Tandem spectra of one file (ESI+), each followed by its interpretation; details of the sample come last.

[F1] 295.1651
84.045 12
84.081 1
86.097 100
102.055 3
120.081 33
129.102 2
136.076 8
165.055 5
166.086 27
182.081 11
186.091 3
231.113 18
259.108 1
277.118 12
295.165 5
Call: [M+H]+ of C15H22N2O4; a weak lead is H-Leu-Tyr-OH, CC(C)CC(N)C(=O)NC(Cc1ccc(O)cc1)C(=O)O or something close to it. Class: Carboxylic acids and derivatives. Observed at 158 s.
Possible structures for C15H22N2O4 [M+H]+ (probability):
- H-Leu-Tyr-OH, CC(C)CC(N)C(=O)NC(Cc1ccc(O)cc1)C(=O)O (56%)
- Ile-Tyr, CCC(C)C(N)C(=O)NC(Cc1ccc(O)cc1)C(=O)O (11%)
- other (33%)

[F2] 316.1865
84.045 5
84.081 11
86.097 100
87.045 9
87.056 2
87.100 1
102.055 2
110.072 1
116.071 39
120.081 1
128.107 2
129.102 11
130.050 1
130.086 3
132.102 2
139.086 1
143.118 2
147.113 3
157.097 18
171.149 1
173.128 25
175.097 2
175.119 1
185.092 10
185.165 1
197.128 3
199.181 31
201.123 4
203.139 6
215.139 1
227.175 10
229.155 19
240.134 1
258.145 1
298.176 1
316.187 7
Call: [M+H]+ of C14H25N3O5; a weak lead is Ser-Leu-Pro, CC(C)CC(NC(=O)C(N)CO)C(=O)N1CCCC1C(=O)O or something close to it. Class: Carboxylic acids and derivatives. Observed at 157 s.
Possible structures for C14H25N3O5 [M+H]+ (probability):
- Ser-Ile-Pro, CCC(C)C(NC(=O)C(N)CO)C(=O)N1CCCC1C(=O)O (17%)
- Ser-Leu-Pro, CC(C)CC(NC(=O)C(N)CO)C(=O)N1CCCC1C(=O)O (5%)
- Ile-Ser-Pro, CCC(C)C(N)C(=O)NC(CO)C(=O)N1CCCC1C(=O)O (5%)
- other (73%)

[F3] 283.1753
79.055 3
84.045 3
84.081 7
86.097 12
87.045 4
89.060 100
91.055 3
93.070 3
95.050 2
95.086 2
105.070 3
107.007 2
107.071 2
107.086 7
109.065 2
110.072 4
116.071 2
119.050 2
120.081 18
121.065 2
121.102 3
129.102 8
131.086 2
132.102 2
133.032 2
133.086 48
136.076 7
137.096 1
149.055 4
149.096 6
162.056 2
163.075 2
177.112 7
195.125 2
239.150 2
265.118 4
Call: Fragments with one fitting formula: 133.086 C6H13O3+, 120.081 C8H10N+, 89.060 C4H9O2+. Possible markers: 133.086 (polyethylene glycol unit), 120.081 (phenylalanine immonium), 89.060 (polyethylene glycol unit). No formula scored well. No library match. Observed at 163 s.

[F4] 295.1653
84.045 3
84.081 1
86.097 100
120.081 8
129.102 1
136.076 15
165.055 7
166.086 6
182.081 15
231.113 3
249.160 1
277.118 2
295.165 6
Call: Main product ions: 182.081 C9H12NO3+, 86.097 C5H12N+. [M+H]+ of C15H22N2O4; a weak lead is H-Leu-Tyr-OH, CC(C)CC(N)C(=O)NC(Cc1ccc(O)cc1)C(=O)O or something close to it. Class: Carboxylic acids and derivatives. Observed at 164 s.
Possible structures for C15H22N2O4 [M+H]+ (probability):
- H-Leu-Tyr-OH, CC(C)CC(N)C(=O)NC(Cc1ccc(O)cc1)C(=O)O (56%)
- Ile-Tyr, CCC(C)C(N)C(=O)NC(Cc1ccc(O)cc1)C(=O)O (11%)
- other (33%)

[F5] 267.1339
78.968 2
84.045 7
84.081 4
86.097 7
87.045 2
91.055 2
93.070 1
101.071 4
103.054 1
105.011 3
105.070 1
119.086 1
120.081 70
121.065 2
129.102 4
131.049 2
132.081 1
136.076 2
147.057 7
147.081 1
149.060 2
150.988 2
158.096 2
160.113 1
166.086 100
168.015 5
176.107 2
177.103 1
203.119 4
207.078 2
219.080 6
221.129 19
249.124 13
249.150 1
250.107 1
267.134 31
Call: Losses from the precursor: H2O to 249.124, CH2O2 to 221.129. [M+H]+ of C13H18N2O4; probably H-Thr-Phe-OH, CC(O)C(N)C(=O)NC(Cc1ccccc1)C(=O)O or a near isomer. Class: Carboxylic acids and derivatives. Observed at 155 s.
Possible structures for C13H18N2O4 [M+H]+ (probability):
- H-Thr-Phe-OH, CC(O)C(N)C(=O)NC(Cc1ccccc1)C(=O)O (84%)
- other (16%)

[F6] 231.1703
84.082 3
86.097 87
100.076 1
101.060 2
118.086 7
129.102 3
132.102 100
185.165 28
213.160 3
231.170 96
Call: Losses from the precursor: CH2O2 to 185.165. Ion C11H23N2O3+, likely [M+H]+ of C11H22N2O3; structure open. Class: Carboxylic acids and derivatives. Observed at 160 s.
Possible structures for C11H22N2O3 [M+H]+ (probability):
- Valylleucine, CC(C)CC(NC(=O)C(N)C(C)C)C(=O)O (25%)
- ValylIsoleucine, CCC(C)C(NC(=O)C(N)C(C)C)C(=O)O (11%)
- Leucylvaline, CC(C)CC(N)C(=O)NC(C(=O)O)C(C)C (4%)
- other (60%)

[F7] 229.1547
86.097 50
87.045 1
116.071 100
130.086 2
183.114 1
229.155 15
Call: [M+H]+ of C11H20N2O3; a weak lead is H-Ile-Pro-OH, CCC(C)C(N)C(=O)N1CCCC1C(=O)O or something close to it. Class: Carboxylic acids and derivatives. Observed at 158 s.
Possible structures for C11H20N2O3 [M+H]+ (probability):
- H-Ile-Pro-OH, CCC(C)C(N)C(=O)N1CCCC1C(=O)O (18%)
- Leucylproline, CC(C)CC(N)C(=O)N1CCCC1C(=O)O (14%)
- other (68%)

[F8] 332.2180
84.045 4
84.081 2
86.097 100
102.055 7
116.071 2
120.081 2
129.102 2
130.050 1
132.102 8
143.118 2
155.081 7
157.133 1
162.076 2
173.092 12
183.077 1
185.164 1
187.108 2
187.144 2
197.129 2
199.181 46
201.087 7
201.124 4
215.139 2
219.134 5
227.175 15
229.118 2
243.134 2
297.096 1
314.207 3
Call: Ion C15H30N3O5+, likely [M+H]+ of C15H29N3O5; structure open. Class: Polypeptides. Observed at 162 s.
Possible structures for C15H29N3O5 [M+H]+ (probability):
- Ile-Ile-Ser, CCC(C)C(N)C(=O)NC(C(=O)NC(CO)C(=O)O)C(C)CC (9%)
- Ile-Leu-Ser, CCC(C)C(N)C(=O)NC(CC(C)C)C(=O)NC(CO)C(=O)O (8%)
- Leu-Ile-Ser, CCC(C)C(NC(=O)C(N)CC(C)C)C(=O)NC(CO)C(=O)O (7%)
- Leu-Leu-Ser, CC(C)CC(N)C(=O)NC(CC(C)C)C(=O)NC(CO)C(=O)O (5%)
- other (71%)

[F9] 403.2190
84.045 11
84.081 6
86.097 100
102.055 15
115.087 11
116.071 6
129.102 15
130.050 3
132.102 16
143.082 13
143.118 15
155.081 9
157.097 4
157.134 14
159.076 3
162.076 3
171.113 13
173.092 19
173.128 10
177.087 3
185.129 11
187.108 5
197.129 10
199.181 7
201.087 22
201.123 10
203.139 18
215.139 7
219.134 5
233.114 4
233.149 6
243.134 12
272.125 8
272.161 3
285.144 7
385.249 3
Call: Main product ions: 203.139 C9H19N2O3+, 201.087 C8H13N2O4+, 173.092 C7H13N2O3+, 86.097 C5H12N+. Ion C17H31N4O7+, likely [M+H]+ of C17H30N4O7; structure open. Observed at 163 s.

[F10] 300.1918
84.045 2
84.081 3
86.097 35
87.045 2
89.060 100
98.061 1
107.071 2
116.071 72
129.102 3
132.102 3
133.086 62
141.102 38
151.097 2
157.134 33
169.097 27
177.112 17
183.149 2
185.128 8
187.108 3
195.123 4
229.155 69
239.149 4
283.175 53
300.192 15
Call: Best ion formula, uncertain: C14H26N3O4+. Observed at 165 s.

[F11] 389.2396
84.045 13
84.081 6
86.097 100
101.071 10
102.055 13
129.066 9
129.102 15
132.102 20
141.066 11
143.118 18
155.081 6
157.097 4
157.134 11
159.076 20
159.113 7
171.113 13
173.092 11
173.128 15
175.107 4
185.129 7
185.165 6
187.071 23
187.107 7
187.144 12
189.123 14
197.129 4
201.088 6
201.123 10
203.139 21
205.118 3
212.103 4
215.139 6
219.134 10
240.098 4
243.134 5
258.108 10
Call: Ion C17H33N4O6+, likely [M+H]+ of C17H32N4O6; structure open. Observed at 161 s.

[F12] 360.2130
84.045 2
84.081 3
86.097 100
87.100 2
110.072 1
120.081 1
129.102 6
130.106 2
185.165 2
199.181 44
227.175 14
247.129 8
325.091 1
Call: Peaks explained: 247.129 C10H19N2O5+, 227.175 C12H23N2O2+, 199.181 C11H23N2O+, 129.102 C6H13N2O+, 86.097 C5H12N+. Ion C16H30N3O6+, likely [M+H]+ of C16H29N3O6; structure open. Observed at 161 s.
Possible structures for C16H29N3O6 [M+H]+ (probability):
- Ile-Ile-Asp, CCC(C)C(N)C(=O)NC(C(=O)NC(CC(=O)O)C(=O)O)C(C)CC (11%)
- Ile-Leu-Asp, CCC(C)C(N)C(=O)NC(CC(C)C)C(=O)NC(CC(=O)O)C(=O)O (9%)
- Leu-Ile-Asp, CCC(C)C(NC(=O)C(N)CC(C)C)C(=O)NC(CC(=O)O)C(=O)O (8%)
- Leu-Leu-Asp, CC(C)CC(N)C(=O)NC(CC(C)C)C(=O)NC(CC(=O)O)C(=O)O (6%)
- other (66%)

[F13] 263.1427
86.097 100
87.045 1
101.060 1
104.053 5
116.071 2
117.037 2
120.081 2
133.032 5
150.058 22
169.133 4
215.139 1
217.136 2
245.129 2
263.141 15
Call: [M+H]+ of C11H22N2O3S; probably Leu-met, CSCCC(NC(=O)C(N)CC(C)C)C(=O)O or a near isomer. Class: Carboxylic acids and derivatives. Observed at 159 s.
Possible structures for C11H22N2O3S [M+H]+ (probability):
- Leu-met, CSCCC(NC(=O)C(N)CC(C)C)C(=O)O (25%)
- H-Ile-Met-OH, CCC(C)C(N)C(=O)NC(CCSC)C(=O)O (7%)
- other (68%)

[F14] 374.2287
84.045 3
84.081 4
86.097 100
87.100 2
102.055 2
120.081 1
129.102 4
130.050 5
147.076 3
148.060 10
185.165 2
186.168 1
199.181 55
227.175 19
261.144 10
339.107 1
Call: [M+H]+ of C17H31N3O6; a weak lead is Ile-Ile-Glu, CCC(C)C(N)C(=O)NC(C(=O)NC(CCC(=O)O)C(=O)O)C(C)CC or something close to it. Observed at 163 s.
Possible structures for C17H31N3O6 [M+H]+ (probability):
- Ile-Ile-Glu, CCC(C)C(N)C(=O)NC(C(=O)NC(CCC(=O)O)C(=O)O)C(C)CC (17%)
- Leu-Leu-Glu, CC(C)CC(N)C(=O)NC(CC(C)C)C(=O)NC(CCC(=O)O)C(=O)O (10%)
- Ile-Leu-Glu, CCC(C)C(N)C(=O)NC(CC(C)C)C(=O)NC(CCC(=O)O)C(=O)O (7%)
- Leu-Ile-Glu, CCC(C)C(NC(=O)C(N)CC(C)C)C(=O)NC(CCC(=O)O)C(=O)O (5%)
- other (61%)

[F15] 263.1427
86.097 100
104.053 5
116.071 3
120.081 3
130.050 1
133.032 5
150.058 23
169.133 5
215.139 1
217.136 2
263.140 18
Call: Ion C11H23N2O3S+, likely [M+H]+ of C11H22N2O3S; structure open. Class: Carboxylic acids and derivatives. Observed at 165 s.
Possible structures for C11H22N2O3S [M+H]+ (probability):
- Leu-met, CSCCC(NC(=O)C(N)CC(C)C)C(=O)O (17%)
- H-Ile-Met-OH, CCC(C)C(N)C(=O)NC(CCSC)C(=O)O (7%)
- other (76%)

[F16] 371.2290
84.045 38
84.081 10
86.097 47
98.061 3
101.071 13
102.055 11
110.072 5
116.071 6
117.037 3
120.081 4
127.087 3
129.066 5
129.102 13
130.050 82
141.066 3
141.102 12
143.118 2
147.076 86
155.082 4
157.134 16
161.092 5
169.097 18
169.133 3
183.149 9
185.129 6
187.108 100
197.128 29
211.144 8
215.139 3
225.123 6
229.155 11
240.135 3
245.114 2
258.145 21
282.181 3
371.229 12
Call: Best ion formula, uncertain: C17H31N4O5+. Observed at 166 s.

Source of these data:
Source given for the study: environmental samples
Instrument: Q Exactive
Extract: PPL solid-phase extraction
Material: seawater dissolved organic matter
Dataset: Environmental Metabolomics from California Redtide April/May 2020
